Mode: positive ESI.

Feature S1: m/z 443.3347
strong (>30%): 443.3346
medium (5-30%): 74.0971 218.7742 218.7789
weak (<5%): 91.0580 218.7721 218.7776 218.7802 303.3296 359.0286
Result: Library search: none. No confident formula. Low-mass fragments fit 74.0971 C4H12N+. tR 35.0 min.

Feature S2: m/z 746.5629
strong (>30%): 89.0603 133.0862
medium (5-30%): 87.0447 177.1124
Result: Ion C37H80NO13+, likely [M+NH4]+ of C37H76O13; structure open. (p = 0.89). tR 34.9 min.
Peak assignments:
177.1124 C8H17O4+
133.0862 C6H13O3+
89.0603 C4H9O2+
87.0447 C4H7O2+
Possible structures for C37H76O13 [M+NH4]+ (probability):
CCCCCCCCCCCCCOCCOCCOCCOCCOCCOCCOCCOCCOCCOCCOCCOCCO, p=0.46
CC(C)CCCCCCCCCCOCCOCCOCCOCCOCCOCCOCCOCCOCCOCCOCCOCCO, p=0.04
other, p=0.50

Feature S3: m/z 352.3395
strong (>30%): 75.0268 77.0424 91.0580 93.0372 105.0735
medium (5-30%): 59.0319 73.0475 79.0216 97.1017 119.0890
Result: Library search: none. No confident formula. Low-mass fragments fit 97.1017 C7H13+. tR 35.4 min.

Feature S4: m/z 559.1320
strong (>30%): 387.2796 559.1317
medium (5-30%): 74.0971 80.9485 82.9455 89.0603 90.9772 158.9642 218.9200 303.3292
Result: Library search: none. No confident formula. Low-mass fragments fit 89.0603 C4H9O2+, 74.0971 C4H12N+. Often a marker: 89.0603 (polyethylene glycol unit); isomers are possible. tR 36.0 min.

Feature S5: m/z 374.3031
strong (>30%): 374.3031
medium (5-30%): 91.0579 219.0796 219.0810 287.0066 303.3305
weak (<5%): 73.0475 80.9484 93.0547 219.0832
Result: Ion formula probably C22H41NNaO2+. This ion alone may not settle the call. tR 35.6 min.

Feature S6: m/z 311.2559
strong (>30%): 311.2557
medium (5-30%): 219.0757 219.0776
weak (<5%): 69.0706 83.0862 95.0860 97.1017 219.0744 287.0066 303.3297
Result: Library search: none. No confident formula. Low-mass fragments fit 97.1017 C7H13+, 95.0860 C7H11+, 83.0862 C6H11+, 69.0706 C5H9+. tR 36.0 min.

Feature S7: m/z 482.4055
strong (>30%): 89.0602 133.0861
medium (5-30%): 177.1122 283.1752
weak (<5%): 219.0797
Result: Ion C25H56NO7+, likely [M+NH4]+ of C25H52O7; structure open. Class: Organooxygen compounds. (p = 0.88). tR 36.1 min.
Peak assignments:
283.1752 C12H27O7+
Possible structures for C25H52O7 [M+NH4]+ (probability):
CCCCCCCCCCCCCOCCOCCOCCOCCOCCOCCO, p=0.27
CCCCCCCCCCCC(C)OCCOCCOCCOCCOCCOCCO (in silico), p=0.08
other, p=0.65

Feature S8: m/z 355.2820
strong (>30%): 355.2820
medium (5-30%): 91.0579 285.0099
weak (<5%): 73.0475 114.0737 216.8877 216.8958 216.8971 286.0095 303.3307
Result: Likely siloxane background ion. (p = 0.95). tR 35.5 min.

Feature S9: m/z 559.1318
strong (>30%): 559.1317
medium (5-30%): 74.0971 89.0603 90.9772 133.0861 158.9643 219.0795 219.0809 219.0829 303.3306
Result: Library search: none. No confident formula. Low-mass fragments fit 89.0603 C4H9O2+, 74.0971 C4H12N+. Often a marker: 89.0603 (polyethylene glycol unit); isomers are possible. tR 35.5 min.

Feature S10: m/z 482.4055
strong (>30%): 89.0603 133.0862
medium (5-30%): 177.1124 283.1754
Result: Ion C25H56NO7+, likely [M+NH4]+ of C25H52O7; structure open. (p = 0.88). tR 35.6 min.
Peak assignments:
283.1754 C12H27O7+
Possible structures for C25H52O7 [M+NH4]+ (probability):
CCCCCCCCCCCCCOCCOCCOCCOCCOCCOCCO, p=0.27
CCCCCCCCCCCC(C)OCCOCCOCCOCCOCCOCCO (in silico), p=0.08
other, p=0.65

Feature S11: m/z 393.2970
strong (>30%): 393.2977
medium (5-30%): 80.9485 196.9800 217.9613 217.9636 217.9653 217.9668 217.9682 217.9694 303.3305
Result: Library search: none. No confident formula. tR 36.6 min.

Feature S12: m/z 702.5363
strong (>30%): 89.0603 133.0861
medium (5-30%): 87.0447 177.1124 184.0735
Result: [M+NH4]+ of C35H72O12; a weak lead is CCCCCCCCCCCCCOCCOCCOCCOCCOCCOCCOCCOCCOCCOCCOCCO or something close to it. Class: Organooxygen compounds. (p = 0.52). tR 35.1 min.
Peak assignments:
184.0735 C9H12O4+•
177.1124 C8H17O4+
133.0861 C6H13O3+
89.0603 C4H9O2+
87.0447 C4H7O2+
Possible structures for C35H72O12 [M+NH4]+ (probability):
CCCCCCCCCCCCCOCCOCCOCCOCCOCCOCCOCCOCCOCCOCCOCCO, p=0.27
CC(C)CCCCCCCCCCOCCOCCOCCOCCOCCOCCOCCOCCOCCOCCOCCO, p=0.04
other, p=0.69

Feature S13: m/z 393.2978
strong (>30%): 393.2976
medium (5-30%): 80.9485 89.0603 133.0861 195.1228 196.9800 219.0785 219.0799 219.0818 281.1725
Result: The ion is C22H42NaO4+. This scan alone may not settle the call. tR 35.5 min.

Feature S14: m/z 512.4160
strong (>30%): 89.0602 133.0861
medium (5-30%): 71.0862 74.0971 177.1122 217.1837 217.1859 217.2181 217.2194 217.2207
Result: [M+NH4]+ of C26H54O8; a weak lead is Dodecylheptaglycol, CCCCCCCCCCCCOCCOCCOCCOCCOCCOCCOCCO or something close to it. Class: Organooxygen compounds. (p = 0.59). tR 34.8 min.
Peak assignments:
217.1837 C15H23N+•
177.1122 C8H17O4+
133.0861 C6H13O3+
89.0602 C4H9O2+
71.0862 C5H11+
Possible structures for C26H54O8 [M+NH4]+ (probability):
Dodecylheptaglycol, CCCCCCCCCCCCOCCOCCOCCOCCOCCOCCOCCO, p=0.59
other, p=0.41

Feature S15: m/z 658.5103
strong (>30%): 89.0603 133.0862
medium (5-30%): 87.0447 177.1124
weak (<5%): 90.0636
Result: Ion C33H72NO11+, likely [M+NH4]+ of C33H68O11; structure open. (p = 0.78). tR 35.1 min.
Peak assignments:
177.1124 C8H17O4+
133.0862 C6H13O3+
89.0603 C4H9O2+
87.0447 C4H7O2+
Possible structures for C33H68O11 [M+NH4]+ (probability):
C13-Alcohol-10-ethoxylate, CCCCCCCCCCCCCOCCOCCOCCOCCOCCOCCOCCOCCOCCOCCO, p=0.23
CCCCCCCCCCCC(C)OCCOCCOCCOCCOCCOCCOCCOCCOCCOCCO, p=0.20
CC(C)CCCCCCCCCCOCCOCCOCCOCCOCCOCCOCCOCCOCCOCCO, p=0.05
other, p=0.52

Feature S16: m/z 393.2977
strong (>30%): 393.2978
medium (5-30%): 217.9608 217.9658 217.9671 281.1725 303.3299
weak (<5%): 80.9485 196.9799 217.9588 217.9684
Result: Ion formula probably C22H42NaO4+. The call may need more than this one scan. tR 35.0 min.

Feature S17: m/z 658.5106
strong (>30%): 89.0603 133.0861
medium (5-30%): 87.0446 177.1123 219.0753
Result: Ion C33H72NO11+, likely [M+NH4]+ of C33H68O11; structure open. (p = 0.77). tR 35.6 min.
Peak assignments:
177.1123 C8H17O4+
133.0861 C6H13O3+
89.0603 C4H9O2+
87.0446 C4H7O2+
Possible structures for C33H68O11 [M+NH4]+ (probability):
C13-Alcohol-10-ethoxylate, CCCCCCCCCCCCCOCCOCCOCCOCCOCCOCCOCCOCCOCCOCCO, p=0.23
CCCCCCCCCCCC(C)OCCOCCOCCOCCOCCOCCOCCOCCOCCOCCO, p=0.20
CC(C)CCCCCCCCCCOCCOCCOCCOCCOCCOCCOCCOCCOCCOCCO, p=0.05
other, p=0.52

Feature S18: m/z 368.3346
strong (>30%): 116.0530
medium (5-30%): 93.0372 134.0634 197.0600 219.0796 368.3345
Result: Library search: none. Ranked ion formulas (unconfirmed): C23H46NS+ (score 0.09, explains 35%). tR 35.7 min.

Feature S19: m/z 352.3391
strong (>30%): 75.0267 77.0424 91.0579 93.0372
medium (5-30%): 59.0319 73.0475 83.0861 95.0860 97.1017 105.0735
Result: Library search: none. No confident formula. Low-mass fragments fit 97.1017 C7H13+, 95.0860 C7H11+, 83.0861 C6H11+. tR 36.5 min.

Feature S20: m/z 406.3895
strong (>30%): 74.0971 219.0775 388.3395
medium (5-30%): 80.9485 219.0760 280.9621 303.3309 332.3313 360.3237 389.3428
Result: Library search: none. No confident formula. Low-mass fragments fit 74.0971 C4H12N+. tR 35.9 min.

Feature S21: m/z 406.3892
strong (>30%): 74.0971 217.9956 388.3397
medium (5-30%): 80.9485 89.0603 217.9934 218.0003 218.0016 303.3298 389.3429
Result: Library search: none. No confident formula. Low-mass fragments fit 89.0603 C4H9O2+, 74.0971 C4H12N+. Often a marker: 89.0603 (polyethylene glycol unit); isomers are possible. tR 35.4 min.

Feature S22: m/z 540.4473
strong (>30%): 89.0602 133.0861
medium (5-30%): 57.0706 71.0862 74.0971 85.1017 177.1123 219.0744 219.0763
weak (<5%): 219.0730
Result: [M+NH4]+ of C28H58O8; a weak lead is CCCCCCCCCCCCCCOCCOCCOCCOCCOCCOCCOCCO or something close to it. (p = 0.52). tR 34.8 min.
Peak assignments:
85.1017 C6H13+
71.0862 C5H11+
57.0706 C4H9+
Possible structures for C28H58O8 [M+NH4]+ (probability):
CCCCCCCCCCCCCCOCCOCCOCCOCCOCCOCCOCCO, p=0.36
other, p=0.64

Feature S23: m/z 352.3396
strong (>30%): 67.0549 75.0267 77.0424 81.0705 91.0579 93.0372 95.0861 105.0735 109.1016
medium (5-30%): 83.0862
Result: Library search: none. No confident formula. Low-mass fragments fit 109.1016 C8H13+, 95.0861 C7H11+, 83.0862 C6H11+, 81.0705 C6H9+, 67.0549 C5H7+. tR 36.0 min.

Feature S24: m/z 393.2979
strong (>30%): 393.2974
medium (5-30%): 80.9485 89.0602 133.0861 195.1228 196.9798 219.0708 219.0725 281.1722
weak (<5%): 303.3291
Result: The ion is C22H42NaO4+. This scan alone may not settle the call. tR 36.1 min.

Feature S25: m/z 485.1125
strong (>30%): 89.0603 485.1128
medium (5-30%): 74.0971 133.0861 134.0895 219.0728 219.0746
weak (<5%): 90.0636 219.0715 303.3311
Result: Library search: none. No confident formula. Low-mass fragments fit 89.0603 C4H9O2+, 74.0971 C4H12N+. Often a marker: 89.0603 (polyethylene glycol unit); isomers are possible. tR 35.1 min.

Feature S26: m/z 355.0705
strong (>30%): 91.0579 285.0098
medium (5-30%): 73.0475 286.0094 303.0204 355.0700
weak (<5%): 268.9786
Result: Likely siloxane background ion. (p = 0.95). tR 37.1 min.

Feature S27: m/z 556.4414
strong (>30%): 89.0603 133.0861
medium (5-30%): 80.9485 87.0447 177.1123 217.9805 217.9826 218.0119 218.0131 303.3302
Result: Ion C28H62NO9+, likely [M+NH4]+ of C28H58O9; structure open. (p = 0.90). tR 36.6 min.
Peak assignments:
177.1123 C8H17O4+
133.0861 C6H13O3+
89.0603 C4H9O2+
87.0447 C4H7O2+
Possible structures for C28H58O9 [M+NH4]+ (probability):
Octaethylene glycol monododecyl ether, CCCCCCCCCCCCOCCOCCOCCOCCOCCOCCOCCOCCO, p=0.49
other, p=0.51

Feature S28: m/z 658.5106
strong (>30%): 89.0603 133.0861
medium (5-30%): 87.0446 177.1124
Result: Ion C33H72NO11+, likely [M+NH4]+ of C33H68O11; structure open. (p = 0.77). tR 36.1 min.
Peak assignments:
177.1124 C8H17O4+
133.0861 C6H13O3+
89.0603 C4H9O2+
87.0446 C4H7O2+
Possible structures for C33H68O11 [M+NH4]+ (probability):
C13-Alcohol-10-ethoxylate, CCCCCCCCCCCCCOCCOCCOCCOCCOCCOCCOCCOCCOCCOCCO, p=0.23
CCCCCCCCCCCC(C)OCCOCCOCCOCCOCCOCCOCCOCCOCCOCCO, p=0.20
CC(C)CCCCCCCCCCOCCOCCOCCOCCOCCOCCOCCOCCOCCOCCO, p=0.05
other, p=0.52

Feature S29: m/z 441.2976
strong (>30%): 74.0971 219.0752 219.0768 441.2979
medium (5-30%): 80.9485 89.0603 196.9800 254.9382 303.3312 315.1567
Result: Ion formula probably C26H42NaO4+. The call may need more than this one scan. tR 34.9 min.

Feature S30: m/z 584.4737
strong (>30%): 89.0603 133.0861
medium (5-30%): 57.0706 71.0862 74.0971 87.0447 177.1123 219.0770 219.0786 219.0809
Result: [M+NH4]+ of C30H62O9; a weak lead is CCCCCCCCCCCCCCOCCOCCOCCOCCOCCOCCOCCOCCO or something close to it. Class: Organooxygen compounds. (p = 0.52). tR 36.1 min.
Peak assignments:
177.1123 C8H17O4+
133.0861 C6H13O3+
89.0603 C4H9O2+
87.0447 C4H7O2+
71.0862 C5H11+
57.0706 C4H9+
Possible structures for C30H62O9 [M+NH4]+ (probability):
CCCCCCCCCCCCCCOCCOCCOCCOCCOCCOCCOCCOCCO, p=0.43
other, p=0.57

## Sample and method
Species: Vipera
MS platform: Q Exactive HF
Preparation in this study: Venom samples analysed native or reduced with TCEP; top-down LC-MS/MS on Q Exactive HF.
Treatment: native (not reduced)
Material: venom
Study: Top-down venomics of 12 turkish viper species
